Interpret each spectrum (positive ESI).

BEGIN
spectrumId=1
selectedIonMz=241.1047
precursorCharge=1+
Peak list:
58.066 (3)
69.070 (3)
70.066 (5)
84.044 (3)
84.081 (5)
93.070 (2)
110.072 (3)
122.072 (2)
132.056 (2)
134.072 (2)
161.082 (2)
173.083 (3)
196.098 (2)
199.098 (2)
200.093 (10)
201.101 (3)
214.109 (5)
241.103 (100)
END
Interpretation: Low-mass fragments fit 161.082 C8H9N4+, 134.072 C7H8N3+, 132.056 C7H6N3+, 122.072 C6H8N3+, 84.081 C5H10N+, 84.044 C4H6NO+, 70.066 C4H8N+, 69.070 C5H9+, 58.066 C3H8N+. Retention 306 s.

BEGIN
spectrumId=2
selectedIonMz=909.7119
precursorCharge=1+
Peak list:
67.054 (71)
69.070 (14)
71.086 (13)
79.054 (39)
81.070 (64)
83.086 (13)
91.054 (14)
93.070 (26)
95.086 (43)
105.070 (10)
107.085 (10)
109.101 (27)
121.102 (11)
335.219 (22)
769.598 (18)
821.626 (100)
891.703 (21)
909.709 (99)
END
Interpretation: Precursor loses H2O to 891.703. Low-mass fragments fit 121.102 C9H13+, 109.101 C8H13+, 107.085 C8H11+, 105.070 C8H9+, 95.086 C7H11+, 93.070 C7H9+, 91.054 C7H7+, 83.086 C6H11+, 81.070 C6H9+, 79.054 C6H7+, 71.086 C5H11+, 69.070 C5H9+, 67.054 C5H7+. Retention 318 s.

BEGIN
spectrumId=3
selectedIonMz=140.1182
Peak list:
56.050 (15) = C3H6N+ loss of C4H8N2
57.045 (11) = C2H5N2+ loss of C5H9N
58.029 (18)
58.065 (7) = C3H8N+ loss of C4H6N2
70.065 (9) = C4H8N+ loss of C3H6N2
71.060 (7) = C3H7N2+ loss of C4H7N
74.096 (6) = C4H12N+ loss of C3H2N2
82.065 (10) = C5H8N+ loss of C2H6N2
95.060 (8) = C5H7N2+ loss of C2H7N
97.076 (9) = C5H9N2+ loss of C2H5N
98.071 (100) = C4H8N3+ loss of C3H6
98.096 (7) = C6H12N+ loss of CH2N2
99.055 (20)
99.092 (10) = C5H11N2+ loss of C2H3N
116.972 (6)
122.071 (52)
123.092 (8) = C7H11N2+ loss of NH3
140.118 (49) = precursor
END
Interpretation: C7H14N3+; most likely C7H13N3 as [M+H]+. No structure assigned. Confidence 0.86. Retention 328 s.

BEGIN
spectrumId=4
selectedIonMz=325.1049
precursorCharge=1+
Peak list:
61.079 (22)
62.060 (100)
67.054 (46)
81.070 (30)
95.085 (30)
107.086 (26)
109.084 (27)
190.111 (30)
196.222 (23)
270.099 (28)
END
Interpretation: Low-mass fragments fit 107.086 C8H11+, 95.085 C7H11+, 81.070 C6H9+, 67.054 C5H7+, 62.060 C2H8NO+. Retention 329 s.

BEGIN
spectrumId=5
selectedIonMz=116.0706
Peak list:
70.065 (100) = C4H8N+ loss of CH2O2
74.938 (10)
92.948 (3)
98.060 (2)
116.071 (19) = precursor
END
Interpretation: [M+H]+ of C5H9NO2; best candidate, uncertain: Proline, O=C(O)C1CCCN1. Class: Carboxylic acids and derivatives. Confidence 0.65. Retention 350 s.
Ranked candidates for C5H9NO2 [M+H]+: 0.65 Proline, O=C(O)C1CCCN1 | 0.03 2-(prop-1-enylamino)acetic acid, CC=CNCC(=O)O | 0.32 other

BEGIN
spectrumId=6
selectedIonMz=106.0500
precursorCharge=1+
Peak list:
60.045 (100) = C2H6NO+ loss of CH2O2
88.039 (14) = C3H6NO2+ loss of H2O
96.044 (6)
106.050 (5) = precursor
END
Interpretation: Tentatively SERINE, NC(CO)C(=O)O or a related isomer (C3H7NO3, [M+H]+). Class: Carboxylic acids and derivatives. Confidence 0.64. Retention 351 s.
Ranked candidates for C3H7NO3 [M+H]+: 0.42 SERINE, NC(CO)C(=O)O | 0.58 other

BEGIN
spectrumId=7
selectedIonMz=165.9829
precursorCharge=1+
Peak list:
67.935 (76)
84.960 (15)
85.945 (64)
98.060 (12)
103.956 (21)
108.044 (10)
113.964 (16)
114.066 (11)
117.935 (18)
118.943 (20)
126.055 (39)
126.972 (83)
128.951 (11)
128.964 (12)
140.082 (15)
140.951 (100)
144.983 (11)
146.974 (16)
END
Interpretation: Reads as inorganic or metal-containing ion. Confidence 0.80. Retention 353 s.

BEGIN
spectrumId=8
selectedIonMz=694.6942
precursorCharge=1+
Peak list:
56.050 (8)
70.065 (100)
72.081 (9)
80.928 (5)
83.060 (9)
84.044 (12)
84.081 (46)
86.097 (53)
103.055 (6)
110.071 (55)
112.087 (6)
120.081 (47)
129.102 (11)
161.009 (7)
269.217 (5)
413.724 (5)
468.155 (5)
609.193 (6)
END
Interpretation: Low-mass fragments fit 129.102 C6H13N2O+, 120.081 C8H10N+, 110.071 C5H8N3+, 103.055 C8H7+, 86.097 C5H12N+, 84.081 C5H10N+, 84.044 C4H6NO+, 83.060 C4H7N2+, 72.081 C4H10N+, 70.065 C4H8N+, 56.050 C3H6N+. Retention 364 s.

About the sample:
Organism or sample type: Mus musculus
MS platform: Q Exactive
Material: colon contents
Method: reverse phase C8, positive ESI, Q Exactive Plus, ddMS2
Treatment: uninfected control
Time: 89 days post infection
Title: Mice GIMap Large-Intestine Positive
